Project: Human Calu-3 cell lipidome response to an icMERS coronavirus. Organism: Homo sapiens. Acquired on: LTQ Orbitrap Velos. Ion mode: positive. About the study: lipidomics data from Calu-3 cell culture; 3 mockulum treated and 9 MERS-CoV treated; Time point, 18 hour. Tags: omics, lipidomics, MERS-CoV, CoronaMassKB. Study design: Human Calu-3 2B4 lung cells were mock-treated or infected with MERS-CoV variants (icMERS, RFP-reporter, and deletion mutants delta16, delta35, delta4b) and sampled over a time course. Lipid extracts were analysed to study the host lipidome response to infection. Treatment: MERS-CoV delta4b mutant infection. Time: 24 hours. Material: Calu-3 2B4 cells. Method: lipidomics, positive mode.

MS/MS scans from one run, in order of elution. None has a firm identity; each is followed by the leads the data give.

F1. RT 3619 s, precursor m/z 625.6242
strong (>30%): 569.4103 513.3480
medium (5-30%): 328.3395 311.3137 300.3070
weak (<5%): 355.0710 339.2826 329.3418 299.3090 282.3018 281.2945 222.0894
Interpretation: Reads as inorganic or metal-containing ion. This scan alone may not settle the call.

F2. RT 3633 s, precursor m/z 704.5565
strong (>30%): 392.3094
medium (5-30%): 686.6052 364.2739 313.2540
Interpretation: Ion formula C39H79NO7P+; adduct and structure open. This scan alone may not settle the call.

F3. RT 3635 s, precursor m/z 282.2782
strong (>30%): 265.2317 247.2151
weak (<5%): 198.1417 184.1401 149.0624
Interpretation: Ion formula C18H36NO+; adduct and structure open. This scan alone may not settle the call. Much of the strong signal is not assigned to this ion.

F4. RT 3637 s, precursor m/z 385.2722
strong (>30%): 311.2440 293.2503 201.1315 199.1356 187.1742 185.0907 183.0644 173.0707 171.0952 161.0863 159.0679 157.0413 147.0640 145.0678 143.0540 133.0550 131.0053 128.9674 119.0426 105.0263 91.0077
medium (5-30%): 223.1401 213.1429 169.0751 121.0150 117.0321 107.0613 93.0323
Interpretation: Ion formula C25H37O3+; adduct and structure open. This scan alone may not settle the call.

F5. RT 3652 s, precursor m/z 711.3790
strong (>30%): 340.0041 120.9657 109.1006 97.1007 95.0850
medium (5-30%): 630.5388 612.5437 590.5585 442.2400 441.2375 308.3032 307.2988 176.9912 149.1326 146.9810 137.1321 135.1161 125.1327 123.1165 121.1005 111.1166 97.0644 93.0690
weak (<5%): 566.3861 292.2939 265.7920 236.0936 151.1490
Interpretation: Fragments with one fitting formula: 149.1326 C11H17+, 137.1321 C10H17+, 135.1161 C10H15+, 125.1327 C9H17+, 123.1165 C9H15+, 121.1005 C9H13+, 111.1166 C8H15+, 109.1006 C8H13+, 97.1007 C7H13+, 97.0644 C6H9O+, 95.0850 C7H11+, 93.0690 C7H9+. No formula scored well. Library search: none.

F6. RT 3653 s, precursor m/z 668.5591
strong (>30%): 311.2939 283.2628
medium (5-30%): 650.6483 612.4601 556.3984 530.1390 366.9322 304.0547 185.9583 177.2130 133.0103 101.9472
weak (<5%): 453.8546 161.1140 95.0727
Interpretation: Tentative composition C43H74NO4+. This scan alone may not settle the call.
Annotated peaks: 283.2628 C18H35O2+; 311.2939 C20H39O2+

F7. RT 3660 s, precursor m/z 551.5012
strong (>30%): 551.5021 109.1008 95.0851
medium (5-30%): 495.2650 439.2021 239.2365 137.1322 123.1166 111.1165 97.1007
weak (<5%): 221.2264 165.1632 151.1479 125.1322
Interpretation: Ion formula C35H67O4+; adduct and structure open. Class: Glycerolipids.
Annotated peaks: 95.0851 C7H11+; 97.1007 C7H13+; 109.1008 C8H13+; 111.1165 C8H15+; 123.1166 C9H15+; 125.1322 C9H17+; 137.1322 C10H17+; 151.1479 C11H19+; 165.1632 C12H21+; 221.2264 C16H29+; 239.2365 C16H31O+; 551.5021 precursor

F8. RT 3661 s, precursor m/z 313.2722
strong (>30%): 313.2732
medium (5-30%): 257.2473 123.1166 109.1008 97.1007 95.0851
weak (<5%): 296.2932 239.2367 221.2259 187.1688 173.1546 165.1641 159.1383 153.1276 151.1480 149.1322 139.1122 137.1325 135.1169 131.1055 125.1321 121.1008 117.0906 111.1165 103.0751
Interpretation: Probably MG 16:0, C19H38O4, as [M+H-H2O]+.
Annotated peaks: 95.0851 C7H11+; 97.1007 C7H13+; 103.0751 C5H11O2+; 109.1008 C8H13+; 111.1165 C8H15+; 117.0906 C6H13O2+; 121.1008 C9H13+; 123.1166 C9H15+; 131.1055 C7H15O2+; 135.1169 C10H15+; 137.1325 C10H17+; 151.1480 C11H19+; 159.1383 C9H19O2+; 187.1688 C11H23O2+; 221.2259 C16H29+; 239.2367 C16H31O+; 257.2473 C16H33O2+; 313.2732 precursor

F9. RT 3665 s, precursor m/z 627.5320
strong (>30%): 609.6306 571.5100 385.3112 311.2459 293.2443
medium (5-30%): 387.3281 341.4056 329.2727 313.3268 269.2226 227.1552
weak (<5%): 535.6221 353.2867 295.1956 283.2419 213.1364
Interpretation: Tentative composition C41H71O4+. Much of the strong signal is not assigned to this ion.

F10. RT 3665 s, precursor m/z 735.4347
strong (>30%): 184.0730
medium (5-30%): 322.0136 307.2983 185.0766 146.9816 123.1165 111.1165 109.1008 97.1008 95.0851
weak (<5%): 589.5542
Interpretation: Fragments with one fitting formula: 123.1165 C9H15+, 111.1165 C8H15+, 109.1008 C8H13+, 97.1008 C7H13+, 95.0851 C7H11+. No formula scored well. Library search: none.

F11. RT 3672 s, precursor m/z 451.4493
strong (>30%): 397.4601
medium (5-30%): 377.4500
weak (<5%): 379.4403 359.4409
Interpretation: Tentative composition C30H59O2+. Another ion of the same compound would help confirm this. Much of the strong signal is not assigned to this ion.

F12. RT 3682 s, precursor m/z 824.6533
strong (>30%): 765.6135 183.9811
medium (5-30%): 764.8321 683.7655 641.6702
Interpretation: Ion formula C48H91NO7P+; adduct and structure open. This scan alone may not settle the call.

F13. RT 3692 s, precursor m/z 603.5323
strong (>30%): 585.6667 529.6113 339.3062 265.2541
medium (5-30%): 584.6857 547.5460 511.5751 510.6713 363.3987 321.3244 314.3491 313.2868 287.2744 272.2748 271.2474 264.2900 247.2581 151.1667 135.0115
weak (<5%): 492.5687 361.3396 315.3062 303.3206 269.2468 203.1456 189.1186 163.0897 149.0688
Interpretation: Tentative composition C39H71O4+.

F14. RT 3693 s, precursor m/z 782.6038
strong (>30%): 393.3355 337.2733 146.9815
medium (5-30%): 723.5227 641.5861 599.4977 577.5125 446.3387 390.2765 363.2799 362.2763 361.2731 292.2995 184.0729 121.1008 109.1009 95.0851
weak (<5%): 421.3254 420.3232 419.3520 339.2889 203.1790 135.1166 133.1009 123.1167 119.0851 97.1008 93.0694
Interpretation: Tentative composition C45H85NO7P+. Class: Glycerophospholipids. This scan alone may not settle the call.
Annotated peaks: 95.0851 C7H11+; 97.1008 C7H13+; 109.1009 C8H13+; 121.1008 C9H13+; 184.0729 C5H15NO4P+; 203.1790 C15H23+; 292.2995 C20H38N+; 337.2733 C21H37O3+; 339.2889 C21H39O3+; 361.2731 C23H37O3+; 390.2765 C20H41NO4P+; 393.3355 C25H45O3+; 446.3387 C24H49NO4P+; 641.5861 C43H77O3+

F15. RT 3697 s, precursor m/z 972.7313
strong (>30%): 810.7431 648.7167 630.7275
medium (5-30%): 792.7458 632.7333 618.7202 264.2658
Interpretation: Ion formula C54H102NO13+; adduct and structure open. This scan alone may not settle the call.

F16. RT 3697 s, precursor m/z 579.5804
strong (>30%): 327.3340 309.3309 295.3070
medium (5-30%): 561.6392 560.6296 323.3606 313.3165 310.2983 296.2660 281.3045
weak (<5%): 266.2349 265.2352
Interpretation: Ion formula C37H75N2O2+; adduct and structure open. This scan alone may not settle the call. Much of the strong signal is not assigned to this ion.

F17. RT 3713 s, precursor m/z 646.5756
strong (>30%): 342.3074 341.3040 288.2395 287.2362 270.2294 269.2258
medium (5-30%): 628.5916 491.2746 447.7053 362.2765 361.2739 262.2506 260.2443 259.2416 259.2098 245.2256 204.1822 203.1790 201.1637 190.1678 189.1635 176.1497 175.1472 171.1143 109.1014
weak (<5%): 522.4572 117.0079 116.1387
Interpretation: Tentative composition C41H76NO4+.
Annotated peaks: 109.1014 C8H13+; 175.1472 C13H19+; 189.1635 C14H21+; 201.1637 C15H21+; 203.1790 C15H23+; 245.2256 C18H29+; 259.2416 C19H31+; 269.2258 C20H29+; 287.2362 C20H31O+; 341.3040 C21H41O3+; 361.2739 C23H37O3+

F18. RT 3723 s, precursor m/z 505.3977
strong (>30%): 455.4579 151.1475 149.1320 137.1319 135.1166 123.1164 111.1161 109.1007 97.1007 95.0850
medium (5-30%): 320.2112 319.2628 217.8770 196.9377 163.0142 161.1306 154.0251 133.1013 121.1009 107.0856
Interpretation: Tentative composition C30H53N2O4+. This scan alone may not settle the call.
Annotated peaks: 95.0850 C7H11+; 97.1007 C7H13+; 107.0856 C8H11+; 109.1007 C8H13+; 111.1161 C8H15+; 121.1009 C9H13+; 123.1164 C9H15+; 133.1013 C10H13+; 135.1166 C10H15+; 137.1319 C10H17+; 149.1320 C11H17+; 151.1475 C11H19+; 154.0251 C7H6O4+•; 319.2628 C21H35O2+

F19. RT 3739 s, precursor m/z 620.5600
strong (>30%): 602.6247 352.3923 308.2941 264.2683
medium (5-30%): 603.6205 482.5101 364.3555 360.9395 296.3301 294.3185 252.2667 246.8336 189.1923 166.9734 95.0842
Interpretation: Tentative composition C39H74NO4+.
Annotated peaks: 264.2683 C18H34N+; 296.3301 C20H42N+; 308.2941 C20H38NO+; 352.3923 C24H50N+; 364.3555 C24H46NO+
